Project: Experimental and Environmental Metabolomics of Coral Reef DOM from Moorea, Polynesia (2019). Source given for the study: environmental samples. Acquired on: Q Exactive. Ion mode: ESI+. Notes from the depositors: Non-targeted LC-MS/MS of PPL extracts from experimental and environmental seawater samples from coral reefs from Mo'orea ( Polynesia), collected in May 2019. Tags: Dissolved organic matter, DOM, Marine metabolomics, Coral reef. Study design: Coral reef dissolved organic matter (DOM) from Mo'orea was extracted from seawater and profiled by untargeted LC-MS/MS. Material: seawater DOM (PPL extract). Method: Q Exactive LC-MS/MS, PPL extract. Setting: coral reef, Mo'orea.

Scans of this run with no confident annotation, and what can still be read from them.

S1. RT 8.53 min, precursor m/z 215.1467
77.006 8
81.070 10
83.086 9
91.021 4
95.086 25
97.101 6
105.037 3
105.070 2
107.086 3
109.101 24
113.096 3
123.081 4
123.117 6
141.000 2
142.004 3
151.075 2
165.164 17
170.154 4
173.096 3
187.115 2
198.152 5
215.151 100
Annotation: Formula candidates: C12H23OS+ 0.82. Top candidate: [M+H]+ of C12H22OS. Assuming C12H23OS+: fragment formulas: 187.115 C10H19OS+, 165.164 C12H21+, 123.117 C9H15+, 123.081 C8H11O+, 113.096 C7H13O+, 109.101 C8H13+, 107.086 C8H11+, 105.070 C8H9+, 105.037 C4H9OS+, 97.101 C7H13+, 95.086 C7H11+, 91.021 C3H7OS+, 83.086 C6H11+, 81.070 C6H9+, 77.006 C2H5OS+. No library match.

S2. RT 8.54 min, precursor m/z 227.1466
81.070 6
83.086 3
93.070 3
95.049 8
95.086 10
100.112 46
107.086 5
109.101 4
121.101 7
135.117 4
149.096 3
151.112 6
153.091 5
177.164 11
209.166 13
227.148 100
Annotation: Ion formula C13H23OS+; adduct and structure open. This scan alone may not settle the call.

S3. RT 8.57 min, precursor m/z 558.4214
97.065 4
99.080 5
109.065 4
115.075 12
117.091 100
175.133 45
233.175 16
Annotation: Tentatively PPG (9), CC(O)COC(C)COC(C)COC(C)COC(C)COC(C)COC(C)COC(C)COC(C)CO (C27H56O10, [M+NH4]+). Likely class: Organooxygen compounds. Estimated probability 0.64.
Peak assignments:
m/z 233.175 C12H25O4+
m/z 175.133 C9H19O3+
m/z 117.091 C6H13O2+
m/z 115.075 C6H11O2+
m/z 109.065 C7H9O+
m/z 99.080 C6H11O+
m/z 97.065 C6H9O+
Possible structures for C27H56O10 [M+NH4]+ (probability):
PPG (9), CC(O)COC(C)COC(C)COC(C)COC(C)COC(C)COC(C)COC(C)COC(C)CO, p=0.64
none of these, p=0.36

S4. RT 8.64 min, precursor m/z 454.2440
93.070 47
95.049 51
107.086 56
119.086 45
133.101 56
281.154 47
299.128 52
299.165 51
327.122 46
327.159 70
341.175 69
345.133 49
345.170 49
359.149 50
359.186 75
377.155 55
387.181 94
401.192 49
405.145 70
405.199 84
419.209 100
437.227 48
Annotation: C23H36NO8+; most likely C23H32O8 as [M+NH4]+. No structure assigned. Estimated probability 0.96.
Peak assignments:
m/z 387.181 C22H27O6+ (CH9NO2 lost)
m/z 359.186 C21H27O5+ (C2H9NO3 lost)
m/z 359.149 C20H23O6+ (C3H13NO2 lost)
m/z 345.170 C20H25O5+
m/z 341.175 C21H25O4+
m/z 327.159 C20H23O4+
m/z 133.101 C10H13+
m/z 119.086 C9H11+
m/z 107.086 C8H11+
m/z 95.049 C6H7O+
m/z 93.070 C7H9+

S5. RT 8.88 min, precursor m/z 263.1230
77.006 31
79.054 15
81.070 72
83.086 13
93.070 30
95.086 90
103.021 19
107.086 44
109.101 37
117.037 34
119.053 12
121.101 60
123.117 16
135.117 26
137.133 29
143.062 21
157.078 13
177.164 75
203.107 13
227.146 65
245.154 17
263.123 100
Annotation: Ion formula probably C13H24ClOS+. Estimated probability 0.53.
Peak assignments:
m/z 263.123 C13H24ClOS+ precursor
m/z 227.146 C13H23OS+ (HCl lost)
m/z 177.164 C13H21+ (H3ClOS lost)
m/z 157.078 C9H14Cl+
m/z 143.062 C8H12Cl+
m/z 137.133 C10H17+
m/z 135.117 C10H15+
m/z 123.117 C9H15+
m/z 121.101 C9H13+
m/z 119.053 C5H11OS+
m/z 117.037 C5H9OS+
m/z 109.101 C8H13+
m/z 107.086 C8H11+
m/z 103.021 C4H7OS+
m/z 95.086 C7H11+
m/z 93.070 C7H9+
m/z 83.086 C6H11+
m/z 81.070 C6H9+
m/z 79.054 C6H7+
m/z 77.006 C2H5OS+

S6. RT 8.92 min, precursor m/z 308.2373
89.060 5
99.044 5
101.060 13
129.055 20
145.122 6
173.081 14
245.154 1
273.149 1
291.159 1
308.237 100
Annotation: Low-mass fragments fit 145.122 C8H17O2+, 101.060 C5H9O2+, 99.044 C5H7O2+, 89.060 C4H9O2+. No formula scored well. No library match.

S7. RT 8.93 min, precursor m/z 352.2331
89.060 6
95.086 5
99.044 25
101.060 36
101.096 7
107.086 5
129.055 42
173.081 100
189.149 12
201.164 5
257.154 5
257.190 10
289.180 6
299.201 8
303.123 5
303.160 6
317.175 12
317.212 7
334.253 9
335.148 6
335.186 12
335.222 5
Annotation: [M+NH4]+ of C16H30O7; a weak lead is 6-[2-[2-(2-butoxyethoxy)ethoxy]ethoxy]-6-oxohexanoic acid, CCCCOCCOCCOCCOC(=O)CCCCC(=O)O or something close to it. Estimated probability 0.51.
Peak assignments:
m/z 201.164 C15H21+
m/z 189.149 C10H21O3+
m/z 173.081 C8H13O4+
m/z 129.055 C6H9O3+
m/z 107.086 C8H11+
m/z 101.096 C6H13O+
m/z 101.060 C5H9O2+
m/z 99.044 C5H7O2+
m/z 95.086 C7H11+
m/z 89.060 C4H9O2+
Possible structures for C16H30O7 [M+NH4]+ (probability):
6-[2-[2-(2-butoxyethoxy)ethoxy]ethoxy]-6-oxohexanoic acid, CCCCOCCOCCOCCOC(=O)CCCCC(=O)O, p=0.33
none of these, p=0.67

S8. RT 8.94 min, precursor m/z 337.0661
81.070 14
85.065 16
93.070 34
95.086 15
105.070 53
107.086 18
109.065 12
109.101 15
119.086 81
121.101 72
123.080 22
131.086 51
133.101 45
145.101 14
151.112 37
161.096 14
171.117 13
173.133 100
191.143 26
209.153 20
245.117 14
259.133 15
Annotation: Low-mass fragments fit 133.101 C10H13+, 131.086 C10H11+, 123.080 C8H11O+, 121.101 C9H13+, 119.086 C9H11+, 109.101 C8H13+, 109.065 C7H9O+, 107.086 C8H11+, 105.070 C8H9+, 95.086 C7H11+, 93.070 C7H9+, 85.065 C5H9O+, 81.070 C6H9+. Formula candidates: C14H18BrN4O+ 0.08. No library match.

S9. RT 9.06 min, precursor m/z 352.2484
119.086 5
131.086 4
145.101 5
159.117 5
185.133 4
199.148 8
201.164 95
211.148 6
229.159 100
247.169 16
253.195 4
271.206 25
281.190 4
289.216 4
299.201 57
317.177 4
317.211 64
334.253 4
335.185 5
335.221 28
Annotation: C20H34NO4+; most likely C20H30O4 as [M+NH4]+. No structure assigned. Estimated probability 0.99.
Peak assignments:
m/z 335.221 C20H31O4+ (NH3 lost)
m/z 317.211 C20H29O3+ (H2O + NH3 lost)
m/z 299.201 C20H27O2+ (2 H2O + NH3 lost)
m/z 289.216 C19H29O2+ (CH5NO2 lost)
m/z 281.190 C20H25O+ (H9NO3 lost)
m/z 271.206 C19H27O+ (CH7NO3 lost)
m/z 253.195 C19H25+ (CH9NO4 lost)
m/z 247.169 C16H23O2+
m/z 201.164 C15H21+
m/z 185.133 C14H17+
m/z 159.117 C12H15+
m/z 145.101 C11H13+
m/z 131.086 C10H11+
m/z 119.086 C9H11+

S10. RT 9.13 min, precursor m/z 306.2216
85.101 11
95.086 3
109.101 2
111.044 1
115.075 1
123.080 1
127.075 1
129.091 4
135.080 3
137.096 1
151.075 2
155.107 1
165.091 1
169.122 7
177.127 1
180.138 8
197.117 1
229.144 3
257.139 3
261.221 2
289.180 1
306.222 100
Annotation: Low-mass fragments fit 129.091 C7H13O2+, 115.075 C6H11O2+, 109.101 C8H13+, 95.086 C7H11+, 85.101 C6H13+. No formula scored well. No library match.

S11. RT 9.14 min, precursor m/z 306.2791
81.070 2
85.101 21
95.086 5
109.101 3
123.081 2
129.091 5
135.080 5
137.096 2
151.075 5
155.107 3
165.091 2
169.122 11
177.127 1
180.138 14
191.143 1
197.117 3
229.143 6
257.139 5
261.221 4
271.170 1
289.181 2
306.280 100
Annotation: C20H36NO+; most likely C20H35NO as [M+H]+. No structure assigned. Estimated probability 0.74.
Peak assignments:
m/z 306.280 C20H36NO+ precursor
m/z 261.221 C18H29O+ (C2H7N lost)
m/z 191.143 C13H19O+
m/z 180.138 C11H18NO+
m/z 177.127 C12H17O+
m/z 137.096 C9H13O+
m/z 135.080 C9H11O+
m/z 123.081 C8H11O+
m/z 109.101 C8H13+
m/z 95.086 C7H11+
m/z 85.101 C6H13+
m/z 81.070 C6H9+

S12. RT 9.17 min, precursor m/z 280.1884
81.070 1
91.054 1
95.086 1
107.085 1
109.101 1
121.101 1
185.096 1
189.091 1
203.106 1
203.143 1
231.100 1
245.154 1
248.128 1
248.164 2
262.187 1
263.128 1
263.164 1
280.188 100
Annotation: Ion formula C14H27NNaO3+; adduct and structure open. Another ion of the same compound would help confirm this.

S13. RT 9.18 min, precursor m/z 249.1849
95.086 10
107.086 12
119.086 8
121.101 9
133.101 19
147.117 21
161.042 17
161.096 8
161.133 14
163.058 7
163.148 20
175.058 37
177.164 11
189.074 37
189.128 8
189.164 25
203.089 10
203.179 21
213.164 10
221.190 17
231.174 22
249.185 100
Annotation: Ion formula C16H25O2+; adduct and structure open. Estimated probability 1.00.
Peak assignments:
m/z 249.185 C16H25O2+ precursor
m/z 231.174 C16H23O+ (H2O lost)
m/z 221.190 C15H25O+ (CO lost)
m/z 213.164 C16H21+ (2 H2O lost)
m/z 203.179 C15H23+ (CH2O2 lost)
m/z 189.164 C14H21+ (C2H4O2 lost)
m/z 189.128 C13H17O+ (C3H8O lost)
m/z 177.164 C13H21+ (C3H4O2 lost)
m/z 163.148 C12H19+ (C4H6O2 lost)
m/z 161.133 C12H17+ (C4H8O2 lost)
m/z 161.096 C11H13O+ (C5H12O lost)
m/z 147.117 C11H15+
m/z 133.101 C10H13+
m/z 121.101 C9H13+
m/z 119.086 C9H11+
m/z 107.086 C8H11+
m/z 95.086 C7H11+

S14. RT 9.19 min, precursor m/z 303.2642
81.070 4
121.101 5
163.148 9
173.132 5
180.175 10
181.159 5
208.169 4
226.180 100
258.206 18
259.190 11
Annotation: Ion formula probably C16H35N2O3+. Estimated probability 0.60.
Peak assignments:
m/z 258.206 C14H28NO3+ (C2H7N lost)
m/z 226.180 C13H24NO2+ (C3H11NO lost)
m/z 208.169 C13H22NO+ (C3H13NO2 lost)
m/z 163.148 C12H19+
m/z 121.101 C9H13+
m/z 81.070 C6H9+

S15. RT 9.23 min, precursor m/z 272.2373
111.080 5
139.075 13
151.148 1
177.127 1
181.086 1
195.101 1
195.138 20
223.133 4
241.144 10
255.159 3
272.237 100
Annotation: Low-mass fragments fit 151.148 C11H19+. No formula scored well. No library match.

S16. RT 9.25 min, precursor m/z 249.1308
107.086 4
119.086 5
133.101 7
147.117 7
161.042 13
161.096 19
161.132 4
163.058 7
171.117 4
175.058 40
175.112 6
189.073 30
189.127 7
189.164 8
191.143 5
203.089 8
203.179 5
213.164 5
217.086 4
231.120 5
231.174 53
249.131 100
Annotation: Ion formula C15H21OS+; adduct and structure open. Estimated probability 0.91.
Peak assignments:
m/z 249.131 C15H21OS+ precursor
m/z 231.120 C15H19S+ (H2O lost)
m/z 203.089 C13H15S+ (C2H6O lost)
m/z 191.143 C13H19O+ (C2H2S lost)
m/z 189.164 C14H21+ (COS lost)
m/z 189.127 C13H17O+ (C2H4S lost)
m/z 189.073 C12H13S+ (C3H8O lost)
m/z 175.112 C12H15O+ (C3H6S lost)
m/z 175.058 C11H11S+ (C4H10O lost)
m/z 171.117 C13H15+ (C2H6OS lost)
m/z 163.058 C10H11S+ (C5H10O lost)
m/z 161.132 C12H17+ (C3H4OS lost)
m/z 161.096 C11H13O+ (C4H8S lost)
m/z 161.042 C10H9S+ (C5H12O lost)
m/z 147.117 C11H15+
m/z 133.101 C10H13+
m/z 119.086 C9H11+
m/z 107.086 C8H11+

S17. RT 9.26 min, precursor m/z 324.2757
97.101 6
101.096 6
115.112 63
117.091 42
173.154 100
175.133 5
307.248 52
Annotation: Low-mass fragments fit 117.091 C6H13O2+, 115.112 C7H15O+, 101.096 C6H13O+, 97.101 C7H13+. No formula scored well. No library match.

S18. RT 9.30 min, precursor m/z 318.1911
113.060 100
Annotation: Ion formula probably C15H28NO6+. Estimated probability 0.90.
Peak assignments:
m/z 113.060 C6H9O2+

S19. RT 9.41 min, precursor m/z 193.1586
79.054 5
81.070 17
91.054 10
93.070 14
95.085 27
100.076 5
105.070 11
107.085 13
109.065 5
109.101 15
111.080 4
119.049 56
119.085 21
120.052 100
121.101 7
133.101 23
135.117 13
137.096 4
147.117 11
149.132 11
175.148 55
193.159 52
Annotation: Ion formula C13H21O+; adduct and structure open. May be an in-source fragment. Estimated probability 1.00.
Peak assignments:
m/z 193.159 C13H21O+ precursor
m/z 175.148 C13H19+ (H2O lost)
m/z 149.132 C11H17+ (C2H4O lost)
m/z 147.117 C11H15+ (C2H6O lost)
m/z 137.096 C9H13O+ (C4H8 lost)
m/z 135.117 C10H15+ (C3H6O lost)
m/z 133.101 C10H13+ (C3H8O lost)
m/z 121.101 C9H13+ (C4H8O lost)
m/z 119.085 C9H11+ (C4H10O lost)
m/z 111.080 C7H11O+ (C6H10 lost)
m/z 109.101 C8H13+ (C5H8O lost)
m/z 109.065 C7H9O+ (C6H12 lost)
m/z 107.085 C8H11+ (C5H10O lost)
m/z 105.070 C8H9+ (C5H12O lost)
m/z 95.085 C7H11+ (C6H10O lost)
m/z 93.070 C7H9+
m/z 91.054 C7H7+
m/z 81.070 C6H9+
m/z 79.054 C6H7+

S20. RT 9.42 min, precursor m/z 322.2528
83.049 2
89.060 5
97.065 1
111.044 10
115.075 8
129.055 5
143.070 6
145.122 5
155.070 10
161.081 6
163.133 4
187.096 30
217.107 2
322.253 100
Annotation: Low-mass fragments fit 145.122 C8H17O2+, 115.075 C6H11O2+, 111.044 C6H7O2+, 89.060 C4H9O2+, 83.049 C5H7O+. No formula scored well. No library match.

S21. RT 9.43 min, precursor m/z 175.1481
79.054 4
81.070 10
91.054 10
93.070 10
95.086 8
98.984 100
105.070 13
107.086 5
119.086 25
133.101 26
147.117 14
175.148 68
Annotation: Ion formula C13H19+; adduct and structure open.

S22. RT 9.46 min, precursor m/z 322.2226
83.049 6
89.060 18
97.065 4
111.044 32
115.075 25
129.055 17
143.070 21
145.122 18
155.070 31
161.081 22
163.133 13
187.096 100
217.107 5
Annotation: Ion formula C15H32NO6+; adduct and structure open. Estimated probability 1.00.
Peak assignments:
m/z 163.133 C8H19O3+
m/z 161.081 C7H13O4+
m/z 155.070 C8H11O3+
m/z 145.122 C8H17O2+
m/z 143.070 C7H11O3+
m/z 129.055 C6H9O3+
m/z 115.075 C6H11O2+
m/z 111.044 C6H7O2+
m/z 97.065 C6H9O+
m/z 89.060 C4H9O2+
m/z 83.049 C5H7O+
